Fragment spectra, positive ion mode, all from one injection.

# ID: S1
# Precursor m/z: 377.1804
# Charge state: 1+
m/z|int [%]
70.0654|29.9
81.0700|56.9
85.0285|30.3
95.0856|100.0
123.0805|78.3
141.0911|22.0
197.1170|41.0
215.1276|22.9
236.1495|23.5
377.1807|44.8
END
Precursor loses C6H10O5 to 215.1276, C6H12O6 to 197.1170. Small ions: 95.0856 C7H11+, 85.0285 C4H5O2+, 81.0700 C6H9+, 70.0654 C4H8N+. No formula scored well. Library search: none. RT 1.7 min.

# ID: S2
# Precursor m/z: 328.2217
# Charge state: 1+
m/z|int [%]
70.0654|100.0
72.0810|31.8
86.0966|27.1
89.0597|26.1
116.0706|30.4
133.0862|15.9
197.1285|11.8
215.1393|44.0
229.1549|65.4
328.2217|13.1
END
Tentatively Ile-Pro-Val, CCC(C)C(N)C(=O)N1CCCC1C(=O)NC(C(=O)O)C(C)C or a related isomer (C16H29N3O4, [M+H]+). (p = 0.52). RT 1.7 min.
Possible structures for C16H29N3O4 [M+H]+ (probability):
- Diprotin B, CC(C)CC(NC(=O)C1CCCN1C(=O)C(N)C(C)C)C(=O)O (0.18)
- CCC(C)C(NC(=O)C1CCCN1C(=O)C(N)C(C)C)C(=O)O (0.12)
- Ile-Pro-Val, CCC(C)C(N)C(=O)N1CCCC1C(=O)NC(C(=O)O)C(C)C (0.11)
- Leu-Pro-Val, CC(C)CC(N)C(=O)N1CCCC1C(=O)NC(C(=O)O)C(C)C (0.04)
- other (0.55)
Annotated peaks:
- 70.0654 = C4H8N+
- 72.0810 = C4H10N+
- 86.0966 = C5H12N+
- 116.0706 = C5H10NO2+
- 197.1285 = C10H17N2O2+
- 215.1393 = C10H19N2O3+
- 229.1549 = C11H21N2O3+ (C5H9NO lost)
- 328.2217 = precursor

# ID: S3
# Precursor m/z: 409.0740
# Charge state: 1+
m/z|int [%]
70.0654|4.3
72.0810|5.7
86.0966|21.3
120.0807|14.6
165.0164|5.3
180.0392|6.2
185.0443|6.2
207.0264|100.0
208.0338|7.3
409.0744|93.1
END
Small ions: 120.0807 C8H10N+, 86.0966 C5H12N+, 72.0810 C4H10N+. No formula scored well. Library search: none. RT 1.7 min.

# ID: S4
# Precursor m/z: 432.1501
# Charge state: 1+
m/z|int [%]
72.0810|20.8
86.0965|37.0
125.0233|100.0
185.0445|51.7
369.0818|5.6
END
Small ions: 86.0965 C5H12N+, 72.0810 C4H10N+. No formula scored well. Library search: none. RT 1.7 min.

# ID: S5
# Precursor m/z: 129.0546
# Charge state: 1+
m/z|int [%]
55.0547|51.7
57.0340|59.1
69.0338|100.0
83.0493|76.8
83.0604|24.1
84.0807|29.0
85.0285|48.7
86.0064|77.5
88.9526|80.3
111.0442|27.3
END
Precursor loses H2O to 111.0442, CH2O2 to 83.0493, C2H4O2 to 69.0338, C2H2O3 to 55.0547. Small ions: 85.0285 C4H5O2+, 83.0604 C4H7N2+, 69.0338 C4H5O+, 57.0340 C3H5O+, 55.0547 C4H7+. No formula scored well. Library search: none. RT 1.7 min.

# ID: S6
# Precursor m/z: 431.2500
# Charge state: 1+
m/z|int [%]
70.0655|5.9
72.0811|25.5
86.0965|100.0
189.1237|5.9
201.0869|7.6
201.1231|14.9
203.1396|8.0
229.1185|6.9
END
Tentatively CCC(C)C(N)C(=O)NC(C)C(=O)NC(C(=O)NC(CCC(=O)O)C(=O)O)C(C)C or a related isomer (C19H34N4O7, [M+H]+). (p = 0.51). RT 1.8 min.
Annotated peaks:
- 70.0655 = C4H8N+
- 72.0811 = C4H10N+
- 86.0965 = C5H12N+
- 189.1237 = C8H17N2O3+
- 201.0869 = C8H13N2O4+
- 201.1231 = C9H17N2O3+
- 203.1396 = C9H19N2O3+
- 229.1185 = C10H17N2O4+

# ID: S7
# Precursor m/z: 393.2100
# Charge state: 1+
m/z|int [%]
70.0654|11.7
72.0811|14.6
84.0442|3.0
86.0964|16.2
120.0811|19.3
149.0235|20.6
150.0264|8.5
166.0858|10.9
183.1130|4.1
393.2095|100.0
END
Small ions: 120.0811 C8H10N+, 86.0964 C5H12N+, 84.0442 C4H6NO+, 72.0811 C4H10N+, 70.0654 C4H8N+. No formula scored well. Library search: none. RT 1.8 min.

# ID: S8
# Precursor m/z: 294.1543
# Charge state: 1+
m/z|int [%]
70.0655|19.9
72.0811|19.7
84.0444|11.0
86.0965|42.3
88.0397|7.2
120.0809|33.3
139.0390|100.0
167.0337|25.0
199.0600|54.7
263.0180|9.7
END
Best ion formula, uncertain: C12H24NO7+. The call may need more than this one scan. (p = 0.59). RT 1.8 min.
Annotated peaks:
- 70.0655 = C4H8N+
- 72.0811 = C4H10N+
- 84.0444 = C4H6NO+
- 86.0965 = C5H12N+
- 88.0397 = C3H6NO2+
- 120.0809 = C8H10N+
- 139.0390 = C7H7O3+
- 199.0600 = C9H11O5+ (C3H13NO2 lost)

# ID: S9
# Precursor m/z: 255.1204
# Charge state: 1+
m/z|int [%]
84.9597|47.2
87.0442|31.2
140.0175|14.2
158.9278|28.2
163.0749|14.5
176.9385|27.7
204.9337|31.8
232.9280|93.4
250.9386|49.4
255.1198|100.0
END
Reads as inorganic or metal-containing ion. (p = 0.80). RT 1.8 min.

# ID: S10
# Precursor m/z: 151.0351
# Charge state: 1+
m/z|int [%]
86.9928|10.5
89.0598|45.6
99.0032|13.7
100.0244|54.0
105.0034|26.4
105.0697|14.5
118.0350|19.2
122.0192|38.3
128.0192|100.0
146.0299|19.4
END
Probably not a sample metabolite as such: magnesium adduct ion, MgC5H7N2O2+. (p = 0.69). RT 1.8 min.

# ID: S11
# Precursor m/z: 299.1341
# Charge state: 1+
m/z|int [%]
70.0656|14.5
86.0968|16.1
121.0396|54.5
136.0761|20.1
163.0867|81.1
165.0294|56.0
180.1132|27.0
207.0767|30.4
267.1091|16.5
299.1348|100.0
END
Precursor loses CH4O to 267.1091. Small ions: 136.0761 C8H10NO+, 86.0968 C5H12N+, 70.0656 C4H8N+. Formula candidates: C12H19N4O5+, score 0.28. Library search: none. RT 1.9 min.

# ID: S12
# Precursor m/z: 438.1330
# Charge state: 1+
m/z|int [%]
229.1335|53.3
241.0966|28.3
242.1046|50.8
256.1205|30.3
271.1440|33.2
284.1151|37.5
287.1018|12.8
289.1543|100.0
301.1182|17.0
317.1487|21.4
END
Formula candidates: C19H24N3O7S+, score 0.44. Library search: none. RT 1.9 min.

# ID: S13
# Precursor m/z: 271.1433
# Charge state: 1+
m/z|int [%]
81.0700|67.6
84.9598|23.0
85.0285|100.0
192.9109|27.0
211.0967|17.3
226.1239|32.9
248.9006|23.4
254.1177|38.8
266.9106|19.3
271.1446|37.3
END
Best ion formula, uncertain: C16H19N2O2+. (p = 0.90). RT 1.9 min.
Annotated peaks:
- 81.0700 = C6H9+
- 85.0285 = C4H5O2+
- 226.1239 = C15H16NO+ (CH3NO lost)
- 254.1177 = C16H16NO2+ (NH3 lost)
- 271.1446 = precursor

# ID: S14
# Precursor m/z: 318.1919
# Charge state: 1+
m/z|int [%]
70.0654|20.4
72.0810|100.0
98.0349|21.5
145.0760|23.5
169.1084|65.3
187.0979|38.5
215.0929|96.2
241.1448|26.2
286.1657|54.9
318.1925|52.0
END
Best ion formula, uncertain: C15H28NO6+. A better scan would help confirm this. RT 1.9 min.

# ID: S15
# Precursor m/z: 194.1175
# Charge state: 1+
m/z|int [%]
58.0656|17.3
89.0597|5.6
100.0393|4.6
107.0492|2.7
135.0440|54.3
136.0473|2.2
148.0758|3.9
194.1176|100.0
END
Ion C11H16NO2+, likely [M]+ of C11H16NO2; structure open. (p = 0.86). RT 1.9 min.
Possible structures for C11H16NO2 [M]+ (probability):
- (4-carboxyphenyl)methyl-trimethylazanium, C[N+](C)(C)Cc1ccc(C(=O)O)cc1 (0.57)
- (3-carboxyphenyl)methyl-trimethylazanium, C[N+](C)(C)Cc1cccc(C(=O)O)c1 (0.06)
- other (0.37)
Annotated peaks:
- 58.0656 = C3H8N+
- 100.0393 = C4H6NO2+ (C7H10 lost)
- 107.0492 = C7H7O+ (C4H9NO lost)
- 135.0440 = C8H7O2+ (C3H9N lost)
- 148.0758 = C9H10NO+ (C2H6O lost)
- 194.1176 = precursor

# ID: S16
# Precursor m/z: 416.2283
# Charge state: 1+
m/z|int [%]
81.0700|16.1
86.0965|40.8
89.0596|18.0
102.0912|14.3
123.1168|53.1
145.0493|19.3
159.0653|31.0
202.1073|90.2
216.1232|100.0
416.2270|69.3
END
Ion C20H34NO8+, likely [M+H]+ of C20H33NO8; structure open. A better scan would help confirm this. (p = 0.86). RT 1.9 min.
Annotated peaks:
- 81.0700 = C6H9+
- 86.0965 = C5H12N+
- 89.0596 = C4H9O2+
- 102.0912 = C5H12NO+
- 123.1168 = C9H15+
- 145.0493 = C6H9O4+
- 159.0653 = C7H11O4+
- 202.1073 = C9H16NO4+
- 216.1232 = C10H18NO4+
- 416.2270 = precursor

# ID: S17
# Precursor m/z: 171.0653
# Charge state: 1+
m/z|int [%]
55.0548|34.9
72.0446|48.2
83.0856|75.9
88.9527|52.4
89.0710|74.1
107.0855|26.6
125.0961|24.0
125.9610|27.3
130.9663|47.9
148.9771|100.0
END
Best ion formula, uncertain: C8H11O4+. Much of the strong signal is not assigned to this ion. RT 1.9 min.

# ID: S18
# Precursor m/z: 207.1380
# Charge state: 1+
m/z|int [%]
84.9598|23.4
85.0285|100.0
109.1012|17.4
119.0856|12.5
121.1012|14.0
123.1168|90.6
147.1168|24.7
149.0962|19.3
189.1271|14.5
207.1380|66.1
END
Ion C13H19O2+, likely [M+H]+ of C13H18O2; structure open. (p = 0.88). RT 2.0 min.
Annotated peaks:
- 85.0285 = C4H5O2+
- 109.1012 = C8H13+ (C5H6O2 lost)
- 119.0856 = C9H11+ (C4H8O2 lost)
- 121.1012 = C9H13+ (C4H6O2 lost)
- 123.1168 = C9H15+ (C4H4O2 lost)
- 147.1168 = C11H15+ (C2H4O2 lost)
- 149.0962 = C10H13O+ (C3H6O lost)
- 189.1271 = C13H17O+ (H2O lost)
- 207.1380 = precursor

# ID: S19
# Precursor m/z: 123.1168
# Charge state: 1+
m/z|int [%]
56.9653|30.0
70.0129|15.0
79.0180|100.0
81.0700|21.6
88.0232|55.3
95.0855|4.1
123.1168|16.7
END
Best ion formula, uncertain: C9H15+. Much of the strong signal is not assigned to this ion. RT 2.0 min.

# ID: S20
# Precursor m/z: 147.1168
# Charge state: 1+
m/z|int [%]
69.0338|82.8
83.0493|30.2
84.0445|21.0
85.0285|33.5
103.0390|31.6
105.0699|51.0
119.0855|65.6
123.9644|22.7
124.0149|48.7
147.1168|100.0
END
Best ion formula, uncertain: C11H15+. May be an in-source fragment. Much of the strong signal is not assigned to this ion. RT 2.0 min.

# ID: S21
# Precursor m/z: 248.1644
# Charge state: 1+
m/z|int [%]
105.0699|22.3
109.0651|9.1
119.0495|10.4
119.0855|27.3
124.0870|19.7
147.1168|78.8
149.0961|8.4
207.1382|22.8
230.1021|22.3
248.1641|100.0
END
Best ion formula, uncertain: C15H22NO2+. (p = 0.89). RT 2.0 min.
Annotated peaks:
- 105.0699 = C8H9+
- 109.0651 = C7H9O+
- 119.0495 = C8H7O+
- 119.0855 = C9H11+
- 147.1168 = C11H15+
- 149.0961 = C10H13O+ (C5H9NO lost)
- 207.1382 = C13H19O2+ (C2H3N lost)
- 248.1641 = precursor

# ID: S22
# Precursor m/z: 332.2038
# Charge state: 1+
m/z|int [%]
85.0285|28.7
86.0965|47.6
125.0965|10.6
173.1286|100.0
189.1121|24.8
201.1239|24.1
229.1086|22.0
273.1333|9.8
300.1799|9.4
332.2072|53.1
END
Best ion formula, uncertain: C16H30NO6+. RT 2.0 min.

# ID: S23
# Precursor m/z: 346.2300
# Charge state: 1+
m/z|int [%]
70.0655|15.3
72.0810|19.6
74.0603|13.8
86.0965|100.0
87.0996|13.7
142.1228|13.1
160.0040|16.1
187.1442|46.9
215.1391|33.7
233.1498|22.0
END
Small ions: 86.0965 C5H12N+, 74.0603 C3H8NO+, 72.0810 C4H10N+, 70.0655 C4H8N+. No formula scored well. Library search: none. RT 2.0 min.

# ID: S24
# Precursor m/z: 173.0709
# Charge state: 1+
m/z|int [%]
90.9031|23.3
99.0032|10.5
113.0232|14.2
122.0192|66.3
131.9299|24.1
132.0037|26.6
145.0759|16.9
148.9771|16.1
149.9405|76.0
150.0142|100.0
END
Best ion formula, uncertain: C10H9N2O+. The call may need more than this one scan. Much of the strong signal is not assigned to this ion. RT 2.0 min.

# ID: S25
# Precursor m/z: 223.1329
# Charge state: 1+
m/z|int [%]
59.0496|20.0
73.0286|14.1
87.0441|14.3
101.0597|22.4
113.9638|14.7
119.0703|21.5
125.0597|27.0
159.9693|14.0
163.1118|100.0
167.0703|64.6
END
Ion C13H19O3+, likely [M+H]+ of C13H18O3; structure open. (p = 0.75). RT 2.0 min.
Annotated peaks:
- 59.0496 = C3H7O+
- 73.0286 = C3H5O2+
- 87.0441 = C4H7O2+
- 101.0597 = C5H9O2+
- 119.0703 = C5H11O3+
- 125.0597 = C7H9O2+ (C6H10O lost)
- 163.1118 = C11H15O+ (C2H4O2 lost)
- 167.0703 = C9H11O3+ (C4H8 lost)

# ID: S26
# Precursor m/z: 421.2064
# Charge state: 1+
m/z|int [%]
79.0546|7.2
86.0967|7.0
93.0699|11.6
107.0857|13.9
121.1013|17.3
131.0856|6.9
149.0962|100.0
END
Best ion formula, uncertain: C17H34NaO10+. This ion alone may not settle the call. (p = 0.64). RT 2.1 min.
Annotated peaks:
- 79.0546 = C6H7+
- 93.0699 = C7H9+
- 107.0857 = C8H11+
- 121.1013 = C9H13+
- 131.0856 = C10H11+
- 149.0962 = C10H13O+

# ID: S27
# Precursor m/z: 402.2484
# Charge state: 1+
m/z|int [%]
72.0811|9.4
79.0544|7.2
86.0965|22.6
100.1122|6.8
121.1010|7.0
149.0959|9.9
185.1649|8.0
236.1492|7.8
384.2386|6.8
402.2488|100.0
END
Best ion formula, uncertain: C20H36NO7+. A better scan would help confirm this. (p = 0.64). RT 2.1 min.
Annotated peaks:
- 72.0811 = C4H10N+
- 79.0544 = C6H7+
- 86.0965 = C5H12N+
- 100.1122 = C6H14N+
- 121.1010 = C9H13+
- 149.0959 = C10H13O+
- 236.1492 = C10H22NO5+
- 384.2386 = C20H34NO6+ (H2O lost)
- 402.2488 = precursor

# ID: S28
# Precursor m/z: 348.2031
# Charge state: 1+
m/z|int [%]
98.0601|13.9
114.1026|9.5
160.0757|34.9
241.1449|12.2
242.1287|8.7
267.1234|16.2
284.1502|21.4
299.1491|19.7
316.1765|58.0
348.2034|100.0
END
Precursor loses CH4O to 316.1765. No formula scored well. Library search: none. RT 2.1 min.

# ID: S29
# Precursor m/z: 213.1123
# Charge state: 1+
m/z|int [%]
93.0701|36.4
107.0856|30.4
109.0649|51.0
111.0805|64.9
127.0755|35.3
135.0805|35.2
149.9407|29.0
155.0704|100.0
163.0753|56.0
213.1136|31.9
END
Ion C11H17O4+, likely [M+H]+ of C11H16O4; structure open. (p = 0.77). RT 2.1 min.
Annotated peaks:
- 93.0701 = C7H9+
- 107.0856 = C8H11+
- 109.0649 = C7H9O+
- 111.0805 = C7H11O+
- 127.0755 = C7H11O2+ (C4H6O2 lost)
- 135.0805 = C9H11O+ (C2H6O3 lost)
- 155.0704 = C8H11O3+ (C3H6O lost)
- 163.0753 = C10H11O2+ (CH6O2 lost)
- 213.1136 = precursor

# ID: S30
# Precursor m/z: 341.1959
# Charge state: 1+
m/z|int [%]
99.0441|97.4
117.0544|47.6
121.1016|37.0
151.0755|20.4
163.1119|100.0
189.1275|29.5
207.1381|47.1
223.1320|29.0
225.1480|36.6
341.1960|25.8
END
Small ions: 121.1016 C9H13+, 117.0544 C5H9O3+. No formula scored well. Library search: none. RT 2.1 min.

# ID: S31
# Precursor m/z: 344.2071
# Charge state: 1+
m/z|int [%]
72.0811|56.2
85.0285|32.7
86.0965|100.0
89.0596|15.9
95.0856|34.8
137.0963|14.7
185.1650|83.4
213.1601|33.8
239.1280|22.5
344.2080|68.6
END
Tentatively the lipid CAR 10:2;O2 (C17H29NO6, [M+H]+). (p = 0.64). RT 2.1 min.
Annotated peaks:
- 72.0811 = C4H10N+
- 85.0285 = C4H5O2+
- 86.0965 = C5H12N+
- 89.0596 = C4H9O2+
- 95.0856 = C7H11+
- 137.0963 = C9H13O+
- 239.1280 = C13H19O4+
- 344.2080 = precursor

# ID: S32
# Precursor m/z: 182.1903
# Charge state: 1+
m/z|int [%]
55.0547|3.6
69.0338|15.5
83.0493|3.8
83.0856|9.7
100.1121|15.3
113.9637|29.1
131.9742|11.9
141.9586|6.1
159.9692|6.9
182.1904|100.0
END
Best ion formula, uncertain: C12H24N+. RT 2.1 min.

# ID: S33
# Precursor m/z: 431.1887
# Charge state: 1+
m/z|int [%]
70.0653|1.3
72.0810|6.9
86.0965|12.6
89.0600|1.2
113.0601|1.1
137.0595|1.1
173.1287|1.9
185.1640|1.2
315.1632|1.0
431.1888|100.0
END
Small ions: 113.0601 C6H9O2+, 89.0600 C4H9O2+, 86.0965 C5H12N+, 72.0810 C4H10N+, 70.0653 C4H8N+. Formula candidates: C15H31N2O12+, score 0.08. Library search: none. RT 2.1 min.

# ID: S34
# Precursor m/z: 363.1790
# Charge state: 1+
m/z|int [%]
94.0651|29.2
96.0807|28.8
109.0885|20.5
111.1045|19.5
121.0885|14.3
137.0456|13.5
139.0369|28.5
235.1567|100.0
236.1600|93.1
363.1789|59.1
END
Best ion formula, uncertain: C20H27O6+. The call may need more than this one scan. Much of the strong signal is not assigned to this ion. RT 2.2 min.

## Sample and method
Source given for the study: environmental samples
MS platform: Q Exactive
Preparation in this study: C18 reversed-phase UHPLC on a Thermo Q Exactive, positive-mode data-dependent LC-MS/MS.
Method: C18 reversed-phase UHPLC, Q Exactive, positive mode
Project: EMP 500 Metabolomics
